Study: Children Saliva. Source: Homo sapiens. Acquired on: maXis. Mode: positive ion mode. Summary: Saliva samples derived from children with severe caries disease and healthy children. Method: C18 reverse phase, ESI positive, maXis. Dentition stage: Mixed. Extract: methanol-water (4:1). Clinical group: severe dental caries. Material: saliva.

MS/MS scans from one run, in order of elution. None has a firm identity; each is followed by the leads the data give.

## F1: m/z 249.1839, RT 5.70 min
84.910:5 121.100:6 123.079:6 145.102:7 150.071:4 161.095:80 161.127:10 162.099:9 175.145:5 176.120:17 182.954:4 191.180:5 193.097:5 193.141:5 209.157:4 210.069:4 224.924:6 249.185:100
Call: C16H25O2+; most likely C16H24O2 as [M+H]+. No structure assigned. This scan alone may not settle the call. Confidence 0.71.

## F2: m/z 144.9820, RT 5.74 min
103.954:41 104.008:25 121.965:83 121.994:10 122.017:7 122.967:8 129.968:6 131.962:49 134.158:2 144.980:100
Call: Probably not a sample metabolite as such: iron adduct ion, FeC3H7NO2+. Confidence 0.95.

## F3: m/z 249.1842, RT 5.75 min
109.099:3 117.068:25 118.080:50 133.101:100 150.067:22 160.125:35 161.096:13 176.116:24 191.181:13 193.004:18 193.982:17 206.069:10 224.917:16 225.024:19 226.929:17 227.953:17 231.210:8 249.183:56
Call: The ion is C16H25O2+. This scan alone may not settle the call.

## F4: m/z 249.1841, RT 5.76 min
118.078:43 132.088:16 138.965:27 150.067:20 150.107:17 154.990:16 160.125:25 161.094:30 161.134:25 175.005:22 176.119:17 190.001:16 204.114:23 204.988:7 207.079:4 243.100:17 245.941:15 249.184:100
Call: The ion is C16H25O2+. This scan alone may not settle the call.

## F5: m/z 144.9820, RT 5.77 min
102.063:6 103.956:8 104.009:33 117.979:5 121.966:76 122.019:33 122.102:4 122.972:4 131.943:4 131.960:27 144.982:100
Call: Probably not a sample metabolite as such: iron adduct ion, FeC3H7NO2+. This scan alone may not settle the call. Confidence 0.94.

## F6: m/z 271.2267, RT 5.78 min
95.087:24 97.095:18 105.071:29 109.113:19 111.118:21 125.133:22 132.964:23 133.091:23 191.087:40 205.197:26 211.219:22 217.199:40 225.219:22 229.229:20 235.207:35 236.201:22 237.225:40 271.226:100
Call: Tentative composition C16H31O3+. This scan alone may not settle the call.

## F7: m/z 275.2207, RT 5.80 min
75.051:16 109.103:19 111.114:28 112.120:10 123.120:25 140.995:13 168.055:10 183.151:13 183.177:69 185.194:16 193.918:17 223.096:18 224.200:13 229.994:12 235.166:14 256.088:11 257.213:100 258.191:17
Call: The ion is C15H31O4+. Some main peaks are unassigned, so the spectrum may be mixed.

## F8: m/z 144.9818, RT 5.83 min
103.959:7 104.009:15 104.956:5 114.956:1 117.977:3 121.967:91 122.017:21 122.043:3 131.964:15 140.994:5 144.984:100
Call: Likely inorganic or metal-containing ion. Confidence 0.80.

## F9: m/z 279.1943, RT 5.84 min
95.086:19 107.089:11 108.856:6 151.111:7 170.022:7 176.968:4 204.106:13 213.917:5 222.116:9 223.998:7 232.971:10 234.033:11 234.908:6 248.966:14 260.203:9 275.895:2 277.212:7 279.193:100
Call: Tentative composition C15H28NaO3+. This ion alone may not settle the call.

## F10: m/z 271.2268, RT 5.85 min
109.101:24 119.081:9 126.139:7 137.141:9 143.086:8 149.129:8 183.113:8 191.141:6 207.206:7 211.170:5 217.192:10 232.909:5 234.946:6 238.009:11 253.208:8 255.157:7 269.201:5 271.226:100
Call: [M+H]+ of C16H30O3; best candidate, uncertain: Malyngolide, CCCCCCCCCC1(CO)CCC(C)C(=O)O1.

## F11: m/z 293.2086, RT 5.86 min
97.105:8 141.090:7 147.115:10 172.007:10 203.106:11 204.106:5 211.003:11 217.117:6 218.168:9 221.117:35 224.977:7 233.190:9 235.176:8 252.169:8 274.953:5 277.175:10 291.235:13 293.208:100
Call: Tentative composition C16H30NaO3+. This ion alone may not settle the call.

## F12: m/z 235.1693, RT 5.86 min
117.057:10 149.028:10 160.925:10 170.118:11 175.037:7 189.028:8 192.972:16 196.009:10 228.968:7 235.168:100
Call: Tentative composition C15H23O2+. This scan alone may not settle the call.

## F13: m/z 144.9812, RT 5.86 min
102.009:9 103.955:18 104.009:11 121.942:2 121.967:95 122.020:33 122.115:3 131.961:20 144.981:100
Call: Likely inorganic or metal-containing ion. Confidence 0.80.

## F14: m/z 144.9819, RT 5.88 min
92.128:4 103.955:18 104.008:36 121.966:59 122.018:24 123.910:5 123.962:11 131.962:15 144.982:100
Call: Probably not a sample metabolite as such: iron adduct ion, FeC3H7NO2+. Confidence 0.96.

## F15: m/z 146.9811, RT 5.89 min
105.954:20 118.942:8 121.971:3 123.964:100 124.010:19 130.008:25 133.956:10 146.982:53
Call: Likely inorganic or metal-containing ion. Confidence 0.80.

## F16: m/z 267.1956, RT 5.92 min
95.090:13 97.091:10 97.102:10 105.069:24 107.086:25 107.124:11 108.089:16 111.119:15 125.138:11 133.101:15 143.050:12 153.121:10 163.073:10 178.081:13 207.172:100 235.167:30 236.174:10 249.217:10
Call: The ion is C16H27O3+. Some main peaks are unassigned, so the spectrum may be mixed.

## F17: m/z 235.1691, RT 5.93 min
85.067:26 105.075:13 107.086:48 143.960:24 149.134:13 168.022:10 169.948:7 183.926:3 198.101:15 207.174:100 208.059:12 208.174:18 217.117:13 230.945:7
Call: Losses from the precursor: CO to 207.174. Fragments with one fitting formula: 107.086 C8H11+. Ranked ion formulas (unconfirmed): C15H23O2+ (score 0.10, explains 28%).

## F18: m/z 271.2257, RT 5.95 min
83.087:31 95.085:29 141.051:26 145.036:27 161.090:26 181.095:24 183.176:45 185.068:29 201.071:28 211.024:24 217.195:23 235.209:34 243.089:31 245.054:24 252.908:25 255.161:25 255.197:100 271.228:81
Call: Tentative composition C16H31O3+. This scan alone may not settle the call.

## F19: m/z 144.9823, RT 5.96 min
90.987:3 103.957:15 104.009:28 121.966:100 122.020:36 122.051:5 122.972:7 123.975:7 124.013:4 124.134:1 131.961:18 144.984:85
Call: Probably not a sample metabolite as such: iron adduct ion, FeC3H7NO2+. This scan alone may not settle the call. Confidence 0.94.

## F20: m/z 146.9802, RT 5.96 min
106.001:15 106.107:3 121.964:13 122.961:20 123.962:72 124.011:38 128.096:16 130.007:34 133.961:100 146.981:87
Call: Likely inorganic or metal-containing ion. Confidence 0.80.

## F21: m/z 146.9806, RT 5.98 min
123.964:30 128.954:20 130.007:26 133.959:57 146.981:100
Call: Likely inorganic or metal-containing ion. This scan alone may not settle the call. Confidence 0.78.

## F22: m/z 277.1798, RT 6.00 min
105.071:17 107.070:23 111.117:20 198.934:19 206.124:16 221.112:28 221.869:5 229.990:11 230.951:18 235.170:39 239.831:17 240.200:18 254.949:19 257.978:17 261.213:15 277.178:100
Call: Tentative composition C17H25O3+.

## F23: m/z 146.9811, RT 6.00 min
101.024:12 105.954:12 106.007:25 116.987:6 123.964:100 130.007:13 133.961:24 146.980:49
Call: Likely inorganic or metal-containing ion. Confidence 0.80.

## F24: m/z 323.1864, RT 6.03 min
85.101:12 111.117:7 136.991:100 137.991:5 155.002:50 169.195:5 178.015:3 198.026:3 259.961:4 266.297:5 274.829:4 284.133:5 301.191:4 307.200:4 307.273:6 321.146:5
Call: Fragments with one fitting formula: 111.117 C8H15+, 85.101 C6H13+.

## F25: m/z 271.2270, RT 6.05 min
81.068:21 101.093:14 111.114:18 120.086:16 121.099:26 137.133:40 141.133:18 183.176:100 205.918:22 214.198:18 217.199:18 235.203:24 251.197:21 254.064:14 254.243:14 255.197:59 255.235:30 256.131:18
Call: C16H31O3+; most likely C16H30O3 as [M+H]+. No structure assigned.
